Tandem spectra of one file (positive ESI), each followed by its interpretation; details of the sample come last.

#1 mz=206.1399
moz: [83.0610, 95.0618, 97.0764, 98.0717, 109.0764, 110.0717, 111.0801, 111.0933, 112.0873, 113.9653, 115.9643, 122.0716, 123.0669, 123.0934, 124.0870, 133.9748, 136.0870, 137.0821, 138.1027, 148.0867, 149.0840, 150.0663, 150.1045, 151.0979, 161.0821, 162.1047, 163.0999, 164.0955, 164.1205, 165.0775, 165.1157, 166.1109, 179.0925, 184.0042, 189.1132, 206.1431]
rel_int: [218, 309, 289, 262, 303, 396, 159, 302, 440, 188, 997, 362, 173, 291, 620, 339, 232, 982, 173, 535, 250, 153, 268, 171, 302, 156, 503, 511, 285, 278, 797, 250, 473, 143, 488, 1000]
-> Neutral losses: NH3 to 189.1132, C2H7N to 161.0821. Low-mass fragments fit 138.1027 C7H12N3+, 136.0870 C7H10N3+, 124.0870 C6H10N3+, 123.0669 C5H7N4+, 122.0716 C6H8N3+, 112.0873 C5H10N3+, 110.0717 C5H8N3+, 109.0764 C6H9N2+, 98.0717 C4H8N3+, 97.0764 C5H9N2+, 83.0610 C4H7N2+. Commonly read as 110.0717 (histidine immonium), though other structures fit. Retention 423 s.

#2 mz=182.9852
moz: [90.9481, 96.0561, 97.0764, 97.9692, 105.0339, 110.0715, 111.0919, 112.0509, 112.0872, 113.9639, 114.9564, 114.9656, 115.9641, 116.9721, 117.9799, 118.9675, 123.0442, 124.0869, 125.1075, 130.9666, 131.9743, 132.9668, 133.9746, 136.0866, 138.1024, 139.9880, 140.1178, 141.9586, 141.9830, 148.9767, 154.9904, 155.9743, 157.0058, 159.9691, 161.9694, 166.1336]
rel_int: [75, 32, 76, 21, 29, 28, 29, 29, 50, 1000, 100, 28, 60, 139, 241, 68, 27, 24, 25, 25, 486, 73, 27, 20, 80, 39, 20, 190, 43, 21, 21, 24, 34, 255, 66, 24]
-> Likely inorganic or metal-containing ion. Confidence 0.80. Retention 426 s.

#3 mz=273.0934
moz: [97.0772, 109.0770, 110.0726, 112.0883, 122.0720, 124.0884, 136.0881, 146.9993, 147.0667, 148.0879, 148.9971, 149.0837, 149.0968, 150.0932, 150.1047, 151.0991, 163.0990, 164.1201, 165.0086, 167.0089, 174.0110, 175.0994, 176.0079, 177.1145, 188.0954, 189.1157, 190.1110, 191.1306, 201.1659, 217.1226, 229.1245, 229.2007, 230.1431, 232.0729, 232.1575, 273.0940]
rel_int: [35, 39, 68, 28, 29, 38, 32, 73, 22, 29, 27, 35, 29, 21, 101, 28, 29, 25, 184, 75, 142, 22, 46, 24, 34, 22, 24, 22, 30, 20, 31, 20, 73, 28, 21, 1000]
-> Low-mass fragments fit 149.0968 C10H13O+, 147.0667 C7H7N4+. Retention 427 s.

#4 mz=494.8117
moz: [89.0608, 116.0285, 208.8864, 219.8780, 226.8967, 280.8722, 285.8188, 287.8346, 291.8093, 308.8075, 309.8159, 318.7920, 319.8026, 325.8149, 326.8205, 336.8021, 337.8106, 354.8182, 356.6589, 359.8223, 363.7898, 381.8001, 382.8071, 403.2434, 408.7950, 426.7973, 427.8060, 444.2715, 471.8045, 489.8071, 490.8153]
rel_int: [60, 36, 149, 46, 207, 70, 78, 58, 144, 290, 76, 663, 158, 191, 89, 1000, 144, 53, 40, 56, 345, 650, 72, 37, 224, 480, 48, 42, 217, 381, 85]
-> Likely inorganic or metal-containing ion. Confidence 0.80. Retention 422 s.

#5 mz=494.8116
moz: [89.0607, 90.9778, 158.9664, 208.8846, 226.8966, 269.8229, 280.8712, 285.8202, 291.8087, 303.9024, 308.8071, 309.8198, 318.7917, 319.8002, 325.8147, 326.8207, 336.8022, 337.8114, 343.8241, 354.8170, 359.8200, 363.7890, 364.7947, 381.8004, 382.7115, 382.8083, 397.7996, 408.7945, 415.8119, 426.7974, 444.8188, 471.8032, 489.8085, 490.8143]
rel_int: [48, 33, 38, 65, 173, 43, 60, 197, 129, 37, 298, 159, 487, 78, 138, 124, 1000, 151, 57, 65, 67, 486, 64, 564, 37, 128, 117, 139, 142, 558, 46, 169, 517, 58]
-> Likely inorganic or metal-containing ion. Confidence 0.80. Retention 428 s.

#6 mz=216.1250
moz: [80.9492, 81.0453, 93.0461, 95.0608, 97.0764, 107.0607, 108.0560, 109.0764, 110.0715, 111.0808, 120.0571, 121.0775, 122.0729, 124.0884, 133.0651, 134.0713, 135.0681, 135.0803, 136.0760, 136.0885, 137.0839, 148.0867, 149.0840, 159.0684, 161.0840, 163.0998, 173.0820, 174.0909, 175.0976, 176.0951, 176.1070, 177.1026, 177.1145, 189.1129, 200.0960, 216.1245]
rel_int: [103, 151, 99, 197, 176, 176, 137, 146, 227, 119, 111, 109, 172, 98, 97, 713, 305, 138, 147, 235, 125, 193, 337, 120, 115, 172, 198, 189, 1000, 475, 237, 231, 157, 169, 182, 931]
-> Ion formula probably C11H14N5+. This spectrum alone may not be enough to confirm it. Confidence 0.60. Retention 427 s.
Peak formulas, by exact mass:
- 81.0453: C4H5N2+
- 95.0608: C5H7N2+
- 97.0764: C5H9N2+
- 107.0607: C6H7N2+
- 108.0560: C5H6N3+
- 109.0764: C6H9N2+
- 110.0715: C5H8N3+
- 134.0713: C7H8N3+ (C4H6N2 lost)
- 135.0803: C7H9N3+•
- 148.0867: C8H10N3+ (C3H4N2 lost)
- 173.0820: C9H9N4+ (C2H5N lost)
- 174.0909: C9H10N4+•
- 175.0976: C9H11N4+ (C2H3N lost)
- 176.1070: C9H12N4+•
- 216.1245: precursor

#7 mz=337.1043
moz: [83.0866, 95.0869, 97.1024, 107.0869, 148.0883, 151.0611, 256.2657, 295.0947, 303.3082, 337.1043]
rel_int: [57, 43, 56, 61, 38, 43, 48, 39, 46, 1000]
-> Ion formula probably C18H18NaO5+. Confidence 0.62. Retention 426 s.
Structure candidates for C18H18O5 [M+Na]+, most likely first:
- COc1cc2c(c(OC)c1OC)C(c1ccccc1)CC(=O)O2: 0.17
- other: 0.83
Peak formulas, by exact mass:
- 83.0866: C6H11+
- 95.0869: C7H11+
- 97.1024: C7H13+
- 107.0869: C8H11+
- 148.0883: C10H12O+•
- 151.0611: C5H11O5+
- 295.0947: C16H16NaO4+ (C2H2O lost)
- 337.1043: precursor

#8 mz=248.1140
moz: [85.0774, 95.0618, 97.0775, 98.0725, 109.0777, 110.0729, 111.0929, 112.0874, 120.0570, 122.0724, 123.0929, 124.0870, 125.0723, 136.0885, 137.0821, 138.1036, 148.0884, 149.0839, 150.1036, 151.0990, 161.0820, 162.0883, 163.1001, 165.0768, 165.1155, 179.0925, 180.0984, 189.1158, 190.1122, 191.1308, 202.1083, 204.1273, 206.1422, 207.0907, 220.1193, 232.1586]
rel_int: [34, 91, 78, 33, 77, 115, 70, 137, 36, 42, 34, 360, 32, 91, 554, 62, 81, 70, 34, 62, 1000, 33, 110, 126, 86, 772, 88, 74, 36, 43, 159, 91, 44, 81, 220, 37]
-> Neutral losses: CO to 220.1193. Low-mass fragments fit 165.0768 C6H13O5+, 138.1036 C7H12N3+, 124.0870 C6H10N3+, 112.0874 C5H10N3+. Retention 426 s.

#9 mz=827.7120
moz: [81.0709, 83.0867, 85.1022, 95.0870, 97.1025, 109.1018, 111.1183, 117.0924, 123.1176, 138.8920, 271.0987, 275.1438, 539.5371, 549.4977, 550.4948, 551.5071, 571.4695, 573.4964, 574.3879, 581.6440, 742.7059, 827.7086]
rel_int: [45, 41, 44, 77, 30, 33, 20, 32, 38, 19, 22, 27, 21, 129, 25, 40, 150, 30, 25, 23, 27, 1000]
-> Low-mass fragments fit 123.1176 C9H15+, 109.1018 C8H13+. Retention 424 s.

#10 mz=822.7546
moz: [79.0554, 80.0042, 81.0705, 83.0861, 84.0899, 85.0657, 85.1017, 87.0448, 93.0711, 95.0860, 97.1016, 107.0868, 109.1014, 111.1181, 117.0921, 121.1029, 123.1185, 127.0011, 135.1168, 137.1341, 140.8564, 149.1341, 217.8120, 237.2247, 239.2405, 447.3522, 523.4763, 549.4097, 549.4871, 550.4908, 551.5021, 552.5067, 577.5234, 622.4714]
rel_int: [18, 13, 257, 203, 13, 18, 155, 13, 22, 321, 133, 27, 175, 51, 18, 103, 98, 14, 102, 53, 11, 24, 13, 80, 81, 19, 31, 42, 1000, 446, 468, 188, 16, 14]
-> Ion formula C51H100NO6+; adduct and structure open. This scan alone may not settle the call. Retention 423 s.

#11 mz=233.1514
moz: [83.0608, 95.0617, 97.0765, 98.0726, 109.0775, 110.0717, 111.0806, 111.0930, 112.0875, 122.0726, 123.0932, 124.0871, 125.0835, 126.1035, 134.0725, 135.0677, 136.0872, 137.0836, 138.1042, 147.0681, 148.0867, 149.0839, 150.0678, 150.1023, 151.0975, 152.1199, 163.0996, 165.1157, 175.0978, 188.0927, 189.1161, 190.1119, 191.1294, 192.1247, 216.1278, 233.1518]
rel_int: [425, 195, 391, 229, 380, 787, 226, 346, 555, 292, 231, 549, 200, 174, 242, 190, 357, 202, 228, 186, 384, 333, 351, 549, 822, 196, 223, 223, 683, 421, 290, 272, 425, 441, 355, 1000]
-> Ion formula probably C11H17N6+. Another ion of the same compound would help confirm this. Confidence 0.79. Retention 427 s.
Peak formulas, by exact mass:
- 83.0608: C4H7N2+
- 97.0765: C5H9N2+
- 98.0726: C4H8N3+
- 110.0717: C5H8N3+
- 111.0930: C6H11N2+
- 112.0875: C5H10N3+
- 122.0726: C6H8N3+
- 124.0871: C6H10N3+
- 125.0835: C5H9N4+
- 126.1035: C6H12N3+
- 134.0725: C7H8N3+ (C4H9N3 lost)
- 135.0677: C6H7N4+ (C5H10N2 lost)
- 136.0872: C7H10N3+ (C4H7N3 lost)
- 137.0836: C6H9N4+ (C5H8N2 lost)
- 148.0867: C8H10N3+ (C3H7N3 lost)
- 150.1023: C8H12N3+ (C3H5N3 lost)
- 151.0975: C7H11N4+ (C4H6N2 lost)
- 175.0978: C9H11N4+ (C2H6N2 lost)
- 191.1294: C10H15N4+ (CH2N2 lost)
- 192.1247: C9H14N5+ (C2H3N lost)
- 233.1518: precursor

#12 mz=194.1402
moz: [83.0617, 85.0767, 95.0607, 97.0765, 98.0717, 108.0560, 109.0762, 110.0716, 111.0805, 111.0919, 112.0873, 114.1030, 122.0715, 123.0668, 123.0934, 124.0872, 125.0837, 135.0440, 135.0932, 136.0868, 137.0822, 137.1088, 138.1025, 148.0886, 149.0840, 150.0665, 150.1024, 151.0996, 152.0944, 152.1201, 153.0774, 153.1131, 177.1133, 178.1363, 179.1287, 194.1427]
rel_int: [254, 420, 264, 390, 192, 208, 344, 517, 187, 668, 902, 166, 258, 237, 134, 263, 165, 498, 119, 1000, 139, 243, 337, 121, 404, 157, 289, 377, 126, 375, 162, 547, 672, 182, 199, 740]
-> Neutral losses: C3H6 to 152.0944, C2H7N to 149.0840. Low-mass fragments fit 124.0872 C6H10N3+, 123.0668 C5H7N4+, 122.0715 C6H8N3+, 114.1030 C5H12N3+, 112.0873 C5H10N3+, 111.0919 C6H11N2+, 110.0716 C5H8N3+, 109.0762 C6H9N2+, 108.0560 C5H6N3+, 98.0717 C4H8N3+, 97.0765 C5H9N2+, 95.0607 C5H7N2+, 85.0767 C4H9N2+. Commonly read as 110.0716 (histidine immonium), though other structures fit. Retention 428 s.

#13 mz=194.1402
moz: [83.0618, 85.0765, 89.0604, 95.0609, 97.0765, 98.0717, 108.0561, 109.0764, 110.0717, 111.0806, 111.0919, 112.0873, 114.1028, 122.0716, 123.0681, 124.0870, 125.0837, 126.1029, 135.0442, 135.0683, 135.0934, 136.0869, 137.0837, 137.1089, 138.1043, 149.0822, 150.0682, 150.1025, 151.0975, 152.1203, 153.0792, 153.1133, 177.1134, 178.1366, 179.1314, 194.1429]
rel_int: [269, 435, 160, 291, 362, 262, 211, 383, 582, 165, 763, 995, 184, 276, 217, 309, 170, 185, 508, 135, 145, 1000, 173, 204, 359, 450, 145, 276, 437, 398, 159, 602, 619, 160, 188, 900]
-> Neutral losses: NH3 to 177.1134, C2H7N to 149.0822, C3H9N to 135.0683. Low-mass fragments fit 151.0975 C6H15O4+, 149.0822 C7H9N4+, 126.1029 C6H12N3+, 124.0870 C6H10N3+, 122.0716 C6H8N3+, 114.1028 C5H12N3+, 112.0873 C5H10N3+, 111.0919 C6H11N2+, 110.0717 C5H8N3+, 109.0764 C6H9N2+, 108.0561 C5H6N3+, 98.0717 C4H8N3+, 97.0765 C5H9N2+, 95.0609 C5H7N2+, 89.0604 C4H9O2+, 85.0765 C4H9N2+. Commonly read as 110.0717 (histidine immonium), 89.0604 (polyethylene glycol unit), though other structures fit. Retention 422 s.

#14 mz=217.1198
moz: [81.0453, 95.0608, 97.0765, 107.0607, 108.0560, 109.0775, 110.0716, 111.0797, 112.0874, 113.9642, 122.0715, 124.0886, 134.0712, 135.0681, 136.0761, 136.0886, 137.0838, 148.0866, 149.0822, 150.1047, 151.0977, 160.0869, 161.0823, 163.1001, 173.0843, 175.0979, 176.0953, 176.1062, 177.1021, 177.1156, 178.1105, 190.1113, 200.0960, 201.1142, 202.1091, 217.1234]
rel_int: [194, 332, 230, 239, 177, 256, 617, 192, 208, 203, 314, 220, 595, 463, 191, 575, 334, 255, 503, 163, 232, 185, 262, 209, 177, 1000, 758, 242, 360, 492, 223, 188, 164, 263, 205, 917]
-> Low-mass fragments fit 161.0823 C8H9N4+, 122.0715 C6H8N3+, 110.0716 C5H8N3+, 108.0560 C5H6N3+, 97.0765 C5H9N2+, 95.0608 C5H7N2+, 81.0453 C4H5N2+. Commonly read as 110.0716 (histidine immonium), though other structures fit. Retention 425 s.

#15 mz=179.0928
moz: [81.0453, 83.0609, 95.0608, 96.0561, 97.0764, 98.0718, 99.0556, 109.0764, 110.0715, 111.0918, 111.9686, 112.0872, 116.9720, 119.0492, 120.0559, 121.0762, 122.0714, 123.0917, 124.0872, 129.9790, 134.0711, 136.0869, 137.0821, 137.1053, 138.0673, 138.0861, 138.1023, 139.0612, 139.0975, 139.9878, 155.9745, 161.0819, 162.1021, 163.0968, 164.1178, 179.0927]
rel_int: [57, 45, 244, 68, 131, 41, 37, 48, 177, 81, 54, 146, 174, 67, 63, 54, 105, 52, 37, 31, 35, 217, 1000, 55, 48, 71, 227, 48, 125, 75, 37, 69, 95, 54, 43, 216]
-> Ion C8H11N4O+, likely [M+H]+ of C8H10N4O; structure open. Confidence 0.83. Retention 428 s.
Peak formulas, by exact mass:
- 81.0453: C4H5N2+ (C4H6N2O lost)
- 83.0609: C4H7N2+ (C4H4N2O lost)
- 95.0608: C5H7N2+ (C3H4N2O lost)
- 96.0561: C4H6N3+ (C4H5NO lost)
- 97.0764: C5H9N2+ (C3H2N2O lost)
- 98.0718: C4H8N3+ (C4H3NO lost)
- 109.0764: C6H9N2+ (C2H2N2O lost)
- 110.0715: C5H8N3+ (C3H3NO lost)
- 111.0918: C6H11N2+ (C2N2O lost)
- 112.0872: C5H10N3+ (C3HNO lost)
- 120.0559: C6H6N3+ (C2H5NO lost)
- 121.0762: C7H9N2+ (CH2N2O lost)
- 122.0714: C6H8N3+ (C2H3NO lost)
- 123.0917: C7H11N2+ (CN2O lost)
- 136.0869: C7H10N3+ (HNCO lost)
- 137.0821: C6H9N4+ (C2H2O lost)
- 138.0673: C6H8N3O+ (C2H3N lost)
- 139.0612: C5H7N4O+ (C3H4 lost)
- 161.0819: C8H9N4+ (H2O lost)
- 179.0927: precursor

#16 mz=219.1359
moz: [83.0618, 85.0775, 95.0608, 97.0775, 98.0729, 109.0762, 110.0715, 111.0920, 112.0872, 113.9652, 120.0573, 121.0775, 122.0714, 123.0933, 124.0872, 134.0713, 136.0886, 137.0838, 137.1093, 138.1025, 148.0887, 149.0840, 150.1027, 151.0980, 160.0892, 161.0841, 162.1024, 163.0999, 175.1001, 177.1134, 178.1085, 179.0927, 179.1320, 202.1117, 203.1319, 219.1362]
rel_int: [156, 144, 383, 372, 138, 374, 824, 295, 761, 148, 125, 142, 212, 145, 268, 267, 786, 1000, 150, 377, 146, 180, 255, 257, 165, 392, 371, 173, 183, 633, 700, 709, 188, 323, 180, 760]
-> Ion formula C10H15N6+; adduct and structure open. Retention 423 s.

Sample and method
Mass spectrometer: Q Exactive
Study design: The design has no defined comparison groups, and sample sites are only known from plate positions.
Method: Q Exactive, data-dependent MS/MS
Run type: blank
Study: Wide MS Course Human Habitat Group 1
